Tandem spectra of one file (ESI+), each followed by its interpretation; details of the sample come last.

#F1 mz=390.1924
203.0340 (999, C11H7O4+), 153.1265 (453, C10H17O+), 355.1553 (125, C21H23O5+), 337.1501 (105), 159.0458 (83), 204.0386 (78), 106.0722 (70), 368.0251 (70), 97.0592 (68), 244.9278 (68), 302.9933 (65), 374.3464 (65), 253.0944 (63), 294.1510 (63, C19H20NO2+), 203.2382 (60), 283.0745 (60), 91.0533 (55, C7H7+), 365.8487 (55), 154.1257 (53), 275.8816 (53), 337.1258 (53), 135.1226 (50)
ID: C21H28NO6+; most likely C21H24O6 as [M+NH4]+. No structure assigned. This scan alone may not settle the call. Retention time: 5.0 min.
Structure candidates for C21H24O6 [M+NH4]+, most likely first: 6',7'-Dihydroxybergamottin, CC(=CCOc1c2ccoc2cc2oc(=O)ccc12)CCC(O)C(C)(C)O 42%; CC(=CCOc1c2occc2cc2ccc(=O)oc12)CCC(O)C(C)(C)O 13%; CC(=CCOc1cc(=O)oc2cc3occc3cc12)CCC(O)C(C)(C)O 8%; CC(=CCOc1c2occc2cc2ccc(=O)oc12)CC(O)CC(C)(C)O 3%; something else 34%

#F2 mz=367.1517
367.1513 (999, C20H24NaO5+ (precursor)), 214.0260 (189), 215.0317 (189, C10H8NaO4+), 176.1177 (34), 365.1388 (34), 216.0311 (33), 167.9748 (18), 227.0374 (18), 245.0419 (18, C11H10NaO5+), 319.9616 (18), 200.0117 (17), 283.0131 (16), 152.1032 (15), 256.2967 (15), 258.9860 (14), 175.1100 (13, C10H16NaO+), 281.2480 (12), 307.2259 (11), 336.8733 (11), 341.1574 (11), 264.8787 (10), 232.0325 (9)
ID: C20H24NaO5+; most likely C20H24O5 as [M+Na]+. No structure assigned. Retention time: 5.7 min.
Structure candidates for C20H24O5 [M+Na]+, most likely first: C=C(C)C(O)CCC(C)=CCOc1cc2oc(=O)ccc2cc1OC 10%; COc1c(OCC=C(C)CCC2OC2(C)C)ccc2ccc(=O)oc12 6%; C=C(C)C(O)CCC(C)=CCOc1ccc2ccc(=O)oc2c1OC 4%; something else 80%

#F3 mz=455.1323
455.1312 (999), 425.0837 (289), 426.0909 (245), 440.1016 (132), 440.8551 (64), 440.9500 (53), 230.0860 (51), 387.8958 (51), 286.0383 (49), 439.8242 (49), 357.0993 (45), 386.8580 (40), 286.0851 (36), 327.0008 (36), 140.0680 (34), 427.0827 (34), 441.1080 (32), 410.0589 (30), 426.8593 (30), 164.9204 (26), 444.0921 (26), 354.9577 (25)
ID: Best ion formula, uncertain: C22H24NaO9+. This scan alone may not settle the call. Retention time: 5.5 min.

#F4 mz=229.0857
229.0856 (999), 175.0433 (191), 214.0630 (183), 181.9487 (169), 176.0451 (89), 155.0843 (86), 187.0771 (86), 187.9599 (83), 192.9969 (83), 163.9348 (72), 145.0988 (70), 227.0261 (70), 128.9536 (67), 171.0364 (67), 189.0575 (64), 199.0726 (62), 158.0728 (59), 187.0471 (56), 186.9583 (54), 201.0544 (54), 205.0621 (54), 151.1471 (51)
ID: Best ion formula, uncertain: C14H13O3+. Retention time: 5.9 min.

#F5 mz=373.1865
187.0980 (999, C9H15O4+), 373.1875 (958, C18H29O8+ (precursor)), 345.0619 (451), 169.0860 (300, C9H13O3+), 327.0504 (166), 129.0555 (154, C6H9O3+), 346.0600 (142), 342.0762 (120), 101.0602 (110, C5H9O2+), 330.0345 (108), 111.0451 (106, C6H7O2+), 123.0777 (96), 353.1010 (89), 302.0450 (86), 328.0536 (82), 297.0763 (70), 175.0021 (67), 331.0426 (67), 310.9449 (65), 207.0531 (62), 271.0119 (62), 237.2047 (58)
ID: Ion formula C18H29O8+; adduct and structure open. This scan alone may not settle the call. Retention time: 5.3 min.

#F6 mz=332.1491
149.0594 (999, C9H9O2+), 297.1526 (145), 302.0681 (115), 150.0662 (89), 192.9166 (74), 175.0457 (69), 163.0336 (64), 135.0013 (59), 167.0786 (59), 133.1017 (56, C10H13+), 179.0324 (56, C9H7O4+), 153.0753 (51, C5H13O5+), 302.9480 (51), 315.1196 (48), 291.1453 (43), 292.9482 (43), 267.1609 (41), 264.9586 (36)
ID: Tentatively Diethylene glycol dibenzoate, O=C(OCCOCCOC(=O)c1ccccc1)c1ccccc1 or a related isomer (C18H18O5, [M+NH4]+). Retention time: 4.9 min.
Structure candidates for C18H18O5 [M+NH4]+, most likely first: Diethylene glycol dibenzoate, O=C(OCCOCCOC(=O)c1ccccc1)c1ccccc1 36%; something else 64%

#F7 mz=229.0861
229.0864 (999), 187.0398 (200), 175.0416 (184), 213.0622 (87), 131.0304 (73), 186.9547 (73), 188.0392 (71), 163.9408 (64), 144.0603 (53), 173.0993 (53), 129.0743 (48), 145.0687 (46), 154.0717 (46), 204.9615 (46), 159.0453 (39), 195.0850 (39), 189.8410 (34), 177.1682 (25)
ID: Ion formula C14H13O3+; adduct and structure open. This scan alone may not settle the call. Retention time: 5.3 min.

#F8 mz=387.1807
105.0696 (999, C8H9+), 121.0653 (150, C8H9O+), 387.1831 (106, C22H27O6+ (precursor)), 348.0029 (82), 93.0720 (62), 208.0901 (62), 326.2338 (60), 370.1374 (60), 122.0642 (52), 111.0458 (50), 165.0627 (48), 189.0164 (48), 337.2213 (48), 216.1518 (46), 158.9262 (44), 267.1255 (44), 318.9368 (44), 373.1863 (44), 241.1837 (42), 274.0842 (42), 310.9109 (42), 250.9399 (40)
ID: Best ion formula, uncertain: C22H27O6+. Retention time: 5.4 min.
Structure candidates for C22H26O6 [M+H]+, most likely first: Cc1ccc(C2OC3COC(c4ccc(C)cc4)OC3C(C(O)CO)O2)cc1 48%; something else 52%

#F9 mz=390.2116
373.1870 (999, C18H29O8+), 187.0982 (523, C9H15O4+), 374.1953 (131), 227.1249 (112), 169.0865 (111, C9H13O3+), 373.1407 (98), 188.1003 (79), 245.1463 (66), 243.9972 (62), 298.8175 (56), 228.1332 (55), 118.0836 (49), 161.1248 (49), 120.9885 (39), 263.9135 (39), 170.0844 (35), 204.0358 (35), 206.9170 (35), 324.7142 (33), 373.0886 (33), 112.0468 (32), 255.1249 (29)
ID: Ion formula C18H32NO8+; adduct and structure open. This scan alone may not settle the call. Retention time: 5.3 min.

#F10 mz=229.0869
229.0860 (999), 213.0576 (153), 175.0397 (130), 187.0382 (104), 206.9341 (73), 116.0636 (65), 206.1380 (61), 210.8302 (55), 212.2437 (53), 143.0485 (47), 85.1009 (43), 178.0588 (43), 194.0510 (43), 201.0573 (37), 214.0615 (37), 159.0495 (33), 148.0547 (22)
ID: Ion formula C14H13O3+; adduct and structure open. This scan alone may not settle the call. Retention time: 5.4 min.

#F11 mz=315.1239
149.0600 (999, C9H9O2+), 105.0326 (157, C7H5O+), 176.9391 (105), 149.0264 (92), 239.0380 (83), 81.0717 (77), 250.9359 (74), 256.9268 (65), 231.0472 (59), 203.9704 (55), 309.9146 (55), 282.2147 (52), 286.1352 (52), 290.8795 (52), 163.0391 (49, C9H7O3+), 233.9304 (46), 128.9863 (43), 266.9118 (40)
ID: Tentatively Diethylene glycol dibenzoate, O=C(OCCOCCOC(=O)c1ccccc1)c1ccccc1 (C18H18O5, [M+H]+). Retention time: 5.5 min.
Structure candidates for C18H18O5 [M+H]+, most likely first: Diethylene glycol dibenzoate, O=C(OCCOCCOC(=O)c1ccccc1)c1ccccc1 68%; something else 32%

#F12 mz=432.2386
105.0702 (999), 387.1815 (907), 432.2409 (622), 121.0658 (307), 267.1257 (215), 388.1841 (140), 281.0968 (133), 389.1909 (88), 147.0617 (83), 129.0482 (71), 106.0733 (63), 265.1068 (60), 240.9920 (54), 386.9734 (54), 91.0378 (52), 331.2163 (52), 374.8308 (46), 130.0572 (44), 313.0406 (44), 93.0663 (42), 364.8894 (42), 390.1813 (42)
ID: Precursor loses C2H7N to 387.1815. Fragments with one fitting formula: 105.0702 C8H9+, 91.0378 C3H7O3+. No confident formula. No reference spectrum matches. Retention time: 5.3 min.

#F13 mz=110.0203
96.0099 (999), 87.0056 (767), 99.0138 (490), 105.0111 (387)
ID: Probably not a sample metabolite as such: magnesium adduct ion, MgC2H7O2Na+. This scan alone may not settle the call. Retention time: 5.4 min.

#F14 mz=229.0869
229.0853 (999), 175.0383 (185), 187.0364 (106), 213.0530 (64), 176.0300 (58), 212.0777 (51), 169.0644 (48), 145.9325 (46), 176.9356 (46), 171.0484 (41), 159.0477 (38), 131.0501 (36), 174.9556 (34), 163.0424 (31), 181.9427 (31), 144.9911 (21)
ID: C14H13O3+; most likely C14H12O3 as [M+H]+. No structure assigned. Retention time: 5.4 min.

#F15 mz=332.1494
149.0587 (999, C9H9O2+), 179.0330 (230, C9H7O4+), 311.9716 (127), 150.0655 (123), 289.1039 (119), 151.0415 (108), 95.0853 (104, C7H11+), 105.0382 (100), 308.8981 (100), 147.0938 (85), 273.9308 (81), 134.9743 (65), 208.0342 (65), 248.8951 (58), 174.8616 (54), 153.1251 (42), 298.8662 (42)
ID: Best ion formula, uncertain: C18H22NO5+. Retention time: 5.5 min.
Structure candidates for C18H18O5 [M+NH4]+, most likely first: Diethylene glycol dibenzoate, O=C(OCCOCCOC(=O)c1ccccc1)c1ccccc1 15%; something else 85%

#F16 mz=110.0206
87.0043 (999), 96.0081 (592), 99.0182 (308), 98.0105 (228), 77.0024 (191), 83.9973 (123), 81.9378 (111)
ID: No confident formula. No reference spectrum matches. Retention time: 5.6 min.

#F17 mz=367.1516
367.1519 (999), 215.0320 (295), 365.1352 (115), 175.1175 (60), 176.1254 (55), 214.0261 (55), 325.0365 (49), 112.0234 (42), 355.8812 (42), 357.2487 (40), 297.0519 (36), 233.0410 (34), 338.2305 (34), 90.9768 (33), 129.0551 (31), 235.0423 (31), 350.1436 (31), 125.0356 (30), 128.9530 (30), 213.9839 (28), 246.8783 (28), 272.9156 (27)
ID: Best ion formula, uncertain: C20H24NaO5+. Retention time: 5.7 min.

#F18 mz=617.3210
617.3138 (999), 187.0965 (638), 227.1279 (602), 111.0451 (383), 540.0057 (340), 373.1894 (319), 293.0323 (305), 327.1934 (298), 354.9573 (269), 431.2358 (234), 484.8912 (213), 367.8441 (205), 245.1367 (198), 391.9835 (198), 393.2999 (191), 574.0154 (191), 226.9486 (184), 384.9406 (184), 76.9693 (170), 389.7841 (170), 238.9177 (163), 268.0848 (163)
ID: Fragments with one fitting formula: 111.0451 C6H7O2+. Formula candidates: C27H55O11P2+ (63% of fragment height). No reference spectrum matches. Retention time: 5.6 min.

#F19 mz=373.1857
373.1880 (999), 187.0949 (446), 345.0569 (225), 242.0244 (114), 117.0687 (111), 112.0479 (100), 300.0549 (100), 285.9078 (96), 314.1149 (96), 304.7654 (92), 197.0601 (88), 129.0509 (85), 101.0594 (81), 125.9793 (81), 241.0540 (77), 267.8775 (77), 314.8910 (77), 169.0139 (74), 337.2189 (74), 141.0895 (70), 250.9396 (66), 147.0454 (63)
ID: Ion formula C18H29O8+; adduct and structure open. This scan alone may not settle the call. Retention time: 5.3 min.

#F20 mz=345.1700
193.0494 (999, C10H9O4+), 135.1156 (517, C10H15+), 93.0687 (241, C7H9+), 153.1282 (179, C10H17O+), 107.0847 (138, C8H11+), 252.9859 (134), 283.2676 (107), 178.0323 (93), 194.0508 (93), 322.0155 (93), 328.1337 (90), 135.0921 (83), 192.9910 (83), 193.0093 (79), 300.9122 (79), 163.0715 (76), 145.1051 (72), 300.8802 (72), 321.0486 (72), 338.9887 (72), 202.1345 (69), 302.9333 (69)
ID: Ion formula C20H25O5+; adduct and structure open. This scan alone may not settle the call. Retention time: 5.7 min.

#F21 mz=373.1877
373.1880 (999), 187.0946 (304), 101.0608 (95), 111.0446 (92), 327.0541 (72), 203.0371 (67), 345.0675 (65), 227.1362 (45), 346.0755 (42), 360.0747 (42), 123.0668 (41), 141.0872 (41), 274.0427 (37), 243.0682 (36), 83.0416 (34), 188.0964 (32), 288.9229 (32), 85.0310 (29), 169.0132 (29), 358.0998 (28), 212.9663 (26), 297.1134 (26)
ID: Ion formula C18H29O8+; adduct and structure open. This scan alone may not settle the call. Retention time: 5.2 min.

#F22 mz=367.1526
367.1523 (999, C20H24NaO5+ (precursor)), 215.0315 (375, C10H8NaO4+), 214.0252 (91), 233.0442 (40), 365.1385 (38), 175.1073 (28), 193.1121 (26), 196.0587 (26), 301.1026 (21, C15H18NaO5+), 364.6736 (21), 337.0514 (18), 215.1358 (17), 227.0453 (16), 365.1050 (16), 179.9640 (14), 184.9421 (14), 342.8802 (14), 324.1016 (13), 206.9046 (12), 216.0266 (11), 238.9391 (11), 315.0009 (11)
ID: C20H24NaO5+; most likely C20H24O5 as [M+Na]+. No structure assigned. Retention time: 5.7 min.

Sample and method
Sample origin: Citrus sinensis
Mass spectrometer: maXis 4G
Preparation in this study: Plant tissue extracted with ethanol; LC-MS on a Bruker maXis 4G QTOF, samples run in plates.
Strain: Ruby Red
Genotype: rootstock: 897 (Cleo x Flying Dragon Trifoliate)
Hlb disease rating: 1
Material: Budwood
Health: Survivor
Dataset: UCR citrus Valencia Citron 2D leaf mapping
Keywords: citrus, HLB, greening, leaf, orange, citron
